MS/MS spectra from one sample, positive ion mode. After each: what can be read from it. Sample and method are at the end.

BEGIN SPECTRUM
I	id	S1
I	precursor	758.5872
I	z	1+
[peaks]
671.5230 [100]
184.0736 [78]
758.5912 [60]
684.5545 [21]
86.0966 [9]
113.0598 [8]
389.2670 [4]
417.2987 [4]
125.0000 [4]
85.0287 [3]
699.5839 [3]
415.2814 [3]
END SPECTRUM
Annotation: Candidate ion formulas, none certain: C39H81N3NaO9+, score 0.61. If right, neutral C39H81N3O9, [M+Na]+. Under C39H81N3NaO9+: fragments: 684.5545 C38H74N3O7+, 671.5230 C37H71N2O8+, 113.0598 C6H9O2+, 86.0966 C5H12N+. RT 454 s.

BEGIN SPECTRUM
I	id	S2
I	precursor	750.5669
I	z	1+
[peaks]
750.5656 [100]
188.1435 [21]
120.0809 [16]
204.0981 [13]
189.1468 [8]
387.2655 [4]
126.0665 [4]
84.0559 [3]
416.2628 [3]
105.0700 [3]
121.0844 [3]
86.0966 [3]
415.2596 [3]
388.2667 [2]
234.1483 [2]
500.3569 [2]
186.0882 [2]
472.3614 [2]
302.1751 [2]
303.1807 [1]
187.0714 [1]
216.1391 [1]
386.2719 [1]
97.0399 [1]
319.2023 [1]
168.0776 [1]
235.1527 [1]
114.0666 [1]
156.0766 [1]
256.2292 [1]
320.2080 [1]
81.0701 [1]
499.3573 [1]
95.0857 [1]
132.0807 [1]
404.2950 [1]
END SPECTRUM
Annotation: Low-mass fragments fit 156.0766 C6H10N3O2+, 126.0665 C5H8N3O+, 120.0809 C8H10N+, 114.0666 C4H8N3O+, 105.0700 C8H9+, 97.0399 C4H5N2O+, 86.0966 C5H12N+, 84.0559 C3H6N3+. RT 465 s.

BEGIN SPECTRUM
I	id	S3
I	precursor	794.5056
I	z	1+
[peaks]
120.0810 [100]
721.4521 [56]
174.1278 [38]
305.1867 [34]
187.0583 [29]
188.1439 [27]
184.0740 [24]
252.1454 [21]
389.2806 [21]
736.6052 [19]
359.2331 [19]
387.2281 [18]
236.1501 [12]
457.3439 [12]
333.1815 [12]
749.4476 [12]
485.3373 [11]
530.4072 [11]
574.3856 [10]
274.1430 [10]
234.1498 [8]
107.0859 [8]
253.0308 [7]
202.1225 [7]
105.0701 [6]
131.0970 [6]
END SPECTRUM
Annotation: Mass differences fit C2H7N to 749.4476. Low-mass fragments fit 174.1278 C12H16N+, 120.0810 C8H10N+, 107.0859 C8H11+, 105.0701 C8H9+. RT 429 s.

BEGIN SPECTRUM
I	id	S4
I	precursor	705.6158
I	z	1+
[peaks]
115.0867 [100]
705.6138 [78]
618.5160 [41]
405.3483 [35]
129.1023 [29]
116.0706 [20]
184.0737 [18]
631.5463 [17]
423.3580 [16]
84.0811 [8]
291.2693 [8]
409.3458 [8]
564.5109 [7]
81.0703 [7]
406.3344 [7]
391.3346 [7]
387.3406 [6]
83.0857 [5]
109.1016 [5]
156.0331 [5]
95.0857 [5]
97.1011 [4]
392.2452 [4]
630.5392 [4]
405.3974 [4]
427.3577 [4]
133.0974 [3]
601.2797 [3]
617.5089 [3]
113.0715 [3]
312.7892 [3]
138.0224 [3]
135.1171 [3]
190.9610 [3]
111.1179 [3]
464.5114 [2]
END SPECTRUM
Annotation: Low-mass fragments fit 129.1023 C6H13N2O+, 116.0706 C5H10NO2+, 115.0867 C5H11N2O+, 109.1016 C8H13+, 84.0811 C5H10N+, 83.0857 C6H11+, 81.0703 C6H9+. RT 477 s.

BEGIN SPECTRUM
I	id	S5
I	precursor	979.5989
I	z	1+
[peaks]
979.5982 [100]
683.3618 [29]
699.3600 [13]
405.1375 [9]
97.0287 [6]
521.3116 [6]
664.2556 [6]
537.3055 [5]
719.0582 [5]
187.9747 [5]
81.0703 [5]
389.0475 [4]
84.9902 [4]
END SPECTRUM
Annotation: Low-mass fragments fit 97.0287 C5H5O2+, 81.0703 C6H9+. RT 460 s.

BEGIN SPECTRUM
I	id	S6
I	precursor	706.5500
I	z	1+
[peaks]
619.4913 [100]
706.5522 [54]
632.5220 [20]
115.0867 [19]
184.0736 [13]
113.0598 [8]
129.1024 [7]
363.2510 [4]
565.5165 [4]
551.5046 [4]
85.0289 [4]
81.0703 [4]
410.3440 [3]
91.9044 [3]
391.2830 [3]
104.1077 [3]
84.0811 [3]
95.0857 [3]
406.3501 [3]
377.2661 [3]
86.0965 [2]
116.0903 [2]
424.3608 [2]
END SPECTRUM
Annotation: Candidate ion formulas, none certain: C37H77N3O7P+, score 0.26. Low-mass fragments fit 129.1024 C6H13N2O+, 115.0867 C5H11N2O+, 113.0598 C6H9O2+. RT 440 s.

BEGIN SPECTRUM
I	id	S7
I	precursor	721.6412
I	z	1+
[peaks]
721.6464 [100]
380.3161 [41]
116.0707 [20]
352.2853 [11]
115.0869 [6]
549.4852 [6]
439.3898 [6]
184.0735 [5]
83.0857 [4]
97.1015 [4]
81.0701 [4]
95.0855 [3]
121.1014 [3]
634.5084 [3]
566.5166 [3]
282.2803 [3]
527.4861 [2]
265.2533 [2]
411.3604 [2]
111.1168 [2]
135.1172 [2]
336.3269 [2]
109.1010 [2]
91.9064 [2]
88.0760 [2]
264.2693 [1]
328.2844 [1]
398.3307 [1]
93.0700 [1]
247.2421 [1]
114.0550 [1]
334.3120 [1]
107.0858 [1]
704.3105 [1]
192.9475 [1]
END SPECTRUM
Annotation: Low-mass fragments fit 121.1014 C9H13+, 116.0707 C5H10NO2+, 115.0869 C5H11N2O+, 97.1015 C7H13+, 95.0855 C7H11+, 83.0857 C6H11+, 81.0701 C6H9+. RT 468 s.

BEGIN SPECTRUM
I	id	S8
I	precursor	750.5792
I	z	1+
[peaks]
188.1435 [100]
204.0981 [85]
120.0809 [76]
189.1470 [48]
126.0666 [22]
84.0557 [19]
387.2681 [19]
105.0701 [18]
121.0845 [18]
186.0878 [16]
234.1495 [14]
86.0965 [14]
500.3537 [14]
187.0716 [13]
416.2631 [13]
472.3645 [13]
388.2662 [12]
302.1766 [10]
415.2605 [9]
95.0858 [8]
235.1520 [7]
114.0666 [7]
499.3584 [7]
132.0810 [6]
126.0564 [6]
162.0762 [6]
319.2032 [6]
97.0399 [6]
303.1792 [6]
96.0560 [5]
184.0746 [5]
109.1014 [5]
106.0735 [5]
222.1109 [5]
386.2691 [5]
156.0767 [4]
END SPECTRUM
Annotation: Low-mass fragments fit 132.0810 C9H10N+, 126.0666 C5H8N3O+, 120.0809 C8H10N+, 114.0666 C4H8N3O+, 105.0701 C8H9+, 95.0858 C7H11+, 86.0965 C5H12N+, 84.0557 C3H6N3+. RT 467 s.

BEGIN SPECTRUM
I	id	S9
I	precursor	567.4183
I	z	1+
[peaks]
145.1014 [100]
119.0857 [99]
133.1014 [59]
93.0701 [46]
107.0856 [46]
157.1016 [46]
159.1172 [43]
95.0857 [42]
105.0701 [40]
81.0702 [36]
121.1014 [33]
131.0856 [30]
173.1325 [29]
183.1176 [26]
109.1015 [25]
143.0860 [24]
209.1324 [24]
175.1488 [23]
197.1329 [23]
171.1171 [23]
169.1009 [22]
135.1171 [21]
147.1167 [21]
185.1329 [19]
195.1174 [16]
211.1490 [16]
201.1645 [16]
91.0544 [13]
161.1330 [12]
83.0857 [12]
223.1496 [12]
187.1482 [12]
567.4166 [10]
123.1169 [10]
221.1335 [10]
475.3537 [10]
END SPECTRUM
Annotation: Fragments: 157.1016 C12H13+, 145.1014 C11H13+, 133.1014 C10H13+, 119.0857 C9H11+, 107.0856 C8H11+, 93.0701 C7H9+. Likely formula C40H54O2 ([M+H]+, ion C40H55O2+). Class: Prenol lipids. Estimated probability 0.85. RT 445 s.

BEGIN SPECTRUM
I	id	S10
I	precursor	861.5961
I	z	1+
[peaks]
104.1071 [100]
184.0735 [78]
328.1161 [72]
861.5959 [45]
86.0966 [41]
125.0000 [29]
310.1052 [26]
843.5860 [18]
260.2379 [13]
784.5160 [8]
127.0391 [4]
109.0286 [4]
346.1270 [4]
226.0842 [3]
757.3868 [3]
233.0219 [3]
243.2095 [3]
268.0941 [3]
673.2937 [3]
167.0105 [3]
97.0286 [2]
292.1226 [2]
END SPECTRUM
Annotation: Fragment formulas: 328.1161 C11H23NO8P+, 184.0735 C5H15NO4P+, 104.1071 C5H14NO+. Tentative composition C45H86N2O11P+. Estimated probability 0.73. RT 466 s.

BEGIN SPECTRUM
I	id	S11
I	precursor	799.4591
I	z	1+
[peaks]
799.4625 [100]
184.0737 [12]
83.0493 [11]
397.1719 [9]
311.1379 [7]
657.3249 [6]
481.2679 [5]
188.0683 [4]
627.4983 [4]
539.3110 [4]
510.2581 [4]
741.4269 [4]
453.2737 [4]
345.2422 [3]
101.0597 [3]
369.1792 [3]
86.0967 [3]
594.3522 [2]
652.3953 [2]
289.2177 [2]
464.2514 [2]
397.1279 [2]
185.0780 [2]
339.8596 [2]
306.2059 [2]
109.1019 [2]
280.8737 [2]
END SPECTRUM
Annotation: Low-mass fragments fit 109.1019 C8H13+, 101.0597 C5H9O2+, 86.0967 C5H12N+, 83.0493 C5H7O+. RT 487 s.

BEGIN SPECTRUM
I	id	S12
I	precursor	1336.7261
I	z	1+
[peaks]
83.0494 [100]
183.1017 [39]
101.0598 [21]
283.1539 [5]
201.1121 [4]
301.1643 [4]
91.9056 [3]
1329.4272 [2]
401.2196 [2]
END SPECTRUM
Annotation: Low-mass fragments fit 101.0598 C5H9O2+, 83.0494 C5H7O+. RT 480 s.

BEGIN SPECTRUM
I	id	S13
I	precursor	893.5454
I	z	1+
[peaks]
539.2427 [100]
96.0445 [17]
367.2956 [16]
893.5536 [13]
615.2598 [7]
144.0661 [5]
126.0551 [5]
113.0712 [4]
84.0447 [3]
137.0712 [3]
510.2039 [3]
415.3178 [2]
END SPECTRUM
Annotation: Low-mass fragments fit 144.0661 C6H10NO3+, 96.0445 C5H6NO+. RT 447 s.

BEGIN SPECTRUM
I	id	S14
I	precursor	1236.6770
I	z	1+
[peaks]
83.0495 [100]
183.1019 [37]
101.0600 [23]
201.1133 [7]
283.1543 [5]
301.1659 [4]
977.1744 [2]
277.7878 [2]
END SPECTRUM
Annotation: Low-mass fragments fit 101.0600 C5H9O2+, 83.0495 C5H7O+. RT 456 s.

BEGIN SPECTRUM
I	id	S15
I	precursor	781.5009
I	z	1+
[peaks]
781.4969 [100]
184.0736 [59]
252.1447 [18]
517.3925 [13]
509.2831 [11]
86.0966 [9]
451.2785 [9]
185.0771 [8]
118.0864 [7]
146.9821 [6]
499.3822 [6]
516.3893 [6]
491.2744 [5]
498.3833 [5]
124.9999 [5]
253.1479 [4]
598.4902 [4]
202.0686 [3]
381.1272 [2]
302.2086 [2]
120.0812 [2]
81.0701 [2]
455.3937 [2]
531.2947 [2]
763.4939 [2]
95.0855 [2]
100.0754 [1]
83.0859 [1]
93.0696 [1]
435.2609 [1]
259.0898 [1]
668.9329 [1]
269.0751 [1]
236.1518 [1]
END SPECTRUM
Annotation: Low-mass fragments fit 118.0864 C5H12NO2+, 86.0966 C5H12N+. RT 478 s.

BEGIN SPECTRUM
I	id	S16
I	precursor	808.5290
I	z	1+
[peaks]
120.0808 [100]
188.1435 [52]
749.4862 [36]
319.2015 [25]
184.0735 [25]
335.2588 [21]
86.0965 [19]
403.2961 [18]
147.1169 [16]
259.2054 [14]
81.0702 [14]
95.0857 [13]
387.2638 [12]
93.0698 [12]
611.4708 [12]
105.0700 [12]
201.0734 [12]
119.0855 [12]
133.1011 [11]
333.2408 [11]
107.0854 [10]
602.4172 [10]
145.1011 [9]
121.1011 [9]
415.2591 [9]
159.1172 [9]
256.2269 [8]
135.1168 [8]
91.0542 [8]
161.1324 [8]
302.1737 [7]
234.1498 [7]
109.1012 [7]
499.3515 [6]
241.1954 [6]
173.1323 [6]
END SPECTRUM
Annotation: Low-mass fragments fit 147.1169 C11H15+, 120.0808 C8H10N+, 119.0855 C9H11+, 105.0700 C8H9+, 95.0857 C7H11+, 93.0698 C7H9+, 86.0965 C5H12N+, 81.0702 C6H9+. RT 469 s.

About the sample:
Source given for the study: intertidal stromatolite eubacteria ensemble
Mass spectrometer: Q Exactive
Preparation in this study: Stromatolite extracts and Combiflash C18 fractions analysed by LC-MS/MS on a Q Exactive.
Setting: intertidal pool
Flag: 7
Material: stromatolite
Data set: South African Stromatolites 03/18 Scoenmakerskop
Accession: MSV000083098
